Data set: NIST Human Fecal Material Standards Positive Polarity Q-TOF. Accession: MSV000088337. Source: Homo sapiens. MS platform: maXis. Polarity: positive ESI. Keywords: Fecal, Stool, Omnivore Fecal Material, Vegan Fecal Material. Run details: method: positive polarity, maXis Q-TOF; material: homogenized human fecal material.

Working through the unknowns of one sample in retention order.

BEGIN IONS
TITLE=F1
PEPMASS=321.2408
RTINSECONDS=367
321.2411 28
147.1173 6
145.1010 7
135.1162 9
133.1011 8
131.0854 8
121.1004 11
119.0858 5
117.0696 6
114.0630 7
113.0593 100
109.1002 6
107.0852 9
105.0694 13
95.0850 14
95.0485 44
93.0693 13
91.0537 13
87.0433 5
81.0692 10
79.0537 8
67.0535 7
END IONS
[M+Na]+ of C18H34O3; best candidate, uncertain: 10-Oxooctadecanoic acid, CCCCCCCCC(=O)CCCCCCCCC(=O)O. Likely class: Fatty Acyls. This ion alone may not settle the call.

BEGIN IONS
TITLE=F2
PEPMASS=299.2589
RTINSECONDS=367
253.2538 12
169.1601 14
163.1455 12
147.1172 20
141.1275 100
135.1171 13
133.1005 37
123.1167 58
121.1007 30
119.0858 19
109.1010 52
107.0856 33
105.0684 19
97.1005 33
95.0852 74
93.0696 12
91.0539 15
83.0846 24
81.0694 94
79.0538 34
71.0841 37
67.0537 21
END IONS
Neutral losses: CH2O2 to 253.2538. Fragment formulas: 141.1275 C9H17O+, 95.0852 C7H11+, 81.0694 C6H9+. [M+H]+ of C18H34O3; best candidate, uncertain: 10-Oxooctadecanoic acid, CCCCCCCCC(=O)CCCCCCCCC(=O)O. Likely class: Fatty Acyls.
Possible structures for C18H34O3 [M+H]+ (probability): 10-Oxooctadecanoic acid, CCCCCCCCC(=O)CCCCCCCCC(=O)O, p=65%; other, p=35%

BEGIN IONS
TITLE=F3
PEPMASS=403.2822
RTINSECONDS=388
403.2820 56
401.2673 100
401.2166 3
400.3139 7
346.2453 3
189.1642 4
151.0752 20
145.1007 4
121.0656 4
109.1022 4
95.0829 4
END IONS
Tentative composition C23H40NaO4+. This scan alone may not settle the call.

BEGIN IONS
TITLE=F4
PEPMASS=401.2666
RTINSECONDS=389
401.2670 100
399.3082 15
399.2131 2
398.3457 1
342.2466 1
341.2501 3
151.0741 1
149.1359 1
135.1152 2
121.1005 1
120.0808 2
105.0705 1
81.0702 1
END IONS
By mass alone: 121.1005 C9H13+, 105.0705 C8H9+, 81.0702 C6H9+. Formula: undetermined. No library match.

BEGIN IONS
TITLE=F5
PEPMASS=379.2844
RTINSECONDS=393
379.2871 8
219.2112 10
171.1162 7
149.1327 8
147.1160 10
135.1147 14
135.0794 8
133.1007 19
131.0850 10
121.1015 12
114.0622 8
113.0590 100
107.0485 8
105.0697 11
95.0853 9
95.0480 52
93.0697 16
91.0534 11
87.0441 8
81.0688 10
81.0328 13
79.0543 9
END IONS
Fragments: 133.1007 C10H13+, 113.0590 C6H9O2+, 93.0697 C7H9+. Ion C23H39O4+, likely [M+H]+ of C23H38O4; structure open.
Possible structures for C23H38O4 [M+H]+ (probability): Persenone A, CCCCCC=CCC=CCCCCCC=CC(=O)CC(O)COC(C)=O, p=49%; other, p=51%

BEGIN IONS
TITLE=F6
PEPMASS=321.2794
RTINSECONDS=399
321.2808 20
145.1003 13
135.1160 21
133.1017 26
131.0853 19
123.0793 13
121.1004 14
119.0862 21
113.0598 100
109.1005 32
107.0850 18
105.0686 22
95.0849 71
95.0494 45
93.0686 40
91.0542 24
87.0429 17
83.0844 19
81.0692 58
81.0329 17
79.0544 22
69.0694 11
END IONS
Peaks explained: 113.0598 C6H9O2+, 95.0849 C7H11+. Ion C21H37O2+, likely [M+H]+ of C21H36O2; structure open.

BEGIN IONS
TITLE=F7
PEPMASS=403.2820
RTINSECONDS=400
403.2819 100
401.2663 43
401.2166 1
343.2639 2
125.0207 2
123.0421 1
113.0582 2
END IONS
Ion C23H40NaO4+, likely [M+Na]+ of C23H40O4; structure open.

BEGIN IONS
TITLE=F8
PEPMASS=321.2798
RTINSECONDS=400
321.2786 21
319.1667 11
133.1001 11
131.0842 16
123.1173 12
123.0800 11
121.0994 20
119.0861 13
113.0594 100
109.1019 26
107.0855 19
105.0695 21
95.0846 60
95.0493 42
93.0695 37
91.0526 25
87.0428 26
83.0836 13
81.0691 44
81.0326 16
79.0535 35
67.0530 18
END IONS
Assigned ions: 113.0594 C6H9O2+, 95.0846 C7H11+, 95.0493 C6H7O+, 81.0691 C6H9+. Ion C21H37O2+, likely [M+H]+ of C21H36O2; structure open.

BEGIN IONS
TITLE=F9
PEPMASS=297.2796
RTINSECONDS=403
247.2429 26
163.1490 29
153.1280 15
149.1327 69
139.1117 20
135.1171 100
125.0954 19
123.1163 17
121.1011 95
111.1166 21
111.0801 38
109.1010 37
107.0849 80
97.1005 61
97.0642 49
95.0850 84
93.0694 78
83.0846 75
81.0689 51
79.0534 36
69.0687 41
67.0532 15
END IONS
Ion C19H37O2+, likely [M+H]+ of C19H36O2; structure open. Likely class: Fatty Acyls.

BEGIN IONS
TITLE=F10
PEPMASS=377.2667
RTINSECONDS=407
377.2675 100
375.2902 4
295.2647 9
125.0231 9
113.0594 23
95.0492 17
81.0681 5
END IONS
Tentative composition C21H38NaO4+.
Possible structures for C21H38O4 [M+Na]+ (probability): CCCCCCC=CCCCCCCCC(=O)CC(O)COC(C)=O (in silico), p=13%; other, p=87%

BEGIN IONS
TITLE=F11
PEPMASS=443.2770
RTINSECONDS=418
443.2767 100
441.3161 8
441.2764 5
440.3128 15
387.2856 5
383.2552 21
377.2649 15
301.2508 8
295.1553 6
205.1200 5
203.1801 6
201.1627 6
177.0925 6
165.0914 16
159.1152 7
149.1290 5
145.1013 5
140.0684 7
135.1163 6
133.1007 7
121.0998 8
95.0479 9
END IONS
Neutral losses: C2H4O2 to 383.2552. Tentative composition C25H40NaO5+.
Possible structures for C25H40O5 [M+Na]+ (probability): UNII-HU5FN3P28K, CC(=O)OC1CCC2(C)C(CCC3C2CCC2(C)C3CCC2(O)C(C)OC(C)=O)C1, p=6%; C=CC(C)(O)CCC1(C)C(C)C(OC(C)=O)C(OC(C)=O)C2C(C)(C)C=CCC21C (in silico), p=4%; other, p=90%

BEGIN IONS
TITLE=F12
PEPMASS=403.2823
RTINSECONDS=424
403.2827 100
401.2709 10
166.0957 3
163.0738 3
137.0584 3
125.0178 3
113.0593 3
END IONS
Main product ions: 163.0738 C8H12NaO2+, 137.0584 C6H10NaO2+, 113.0593 C6H9O2+. Ion C23H40NaO4+, likely [M+Na]+ of C23H40O4; structure open.

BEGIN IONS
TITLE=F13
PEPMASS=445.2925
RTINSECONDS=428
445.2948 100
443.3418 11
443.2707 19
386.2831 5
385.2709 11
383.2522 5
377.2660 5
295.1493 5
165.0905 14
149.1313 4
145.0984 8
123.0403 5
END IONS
Neutral losses: C2H4O2 to 385.2709. Ion C25H42NaO5+, likely [M+Na]+ of C25H42O5; structure open. This scan alone may not settle the call.

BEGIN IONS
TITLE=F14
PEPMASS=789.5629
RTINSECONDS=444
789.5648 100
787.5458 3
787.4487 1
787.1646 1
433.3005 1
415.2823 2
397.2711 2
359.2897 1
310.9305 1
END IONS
Tentative composition C48H78NaO7+.

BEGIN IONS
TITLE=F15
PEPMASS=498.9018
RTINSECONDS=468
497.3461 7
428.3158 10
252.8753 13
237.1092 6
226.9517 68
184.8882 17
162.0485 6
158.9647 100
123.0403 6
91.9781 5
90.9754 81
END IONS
Probably not a sample metabolite as such: salt cluster ion, C7H3O10F6Na6+.
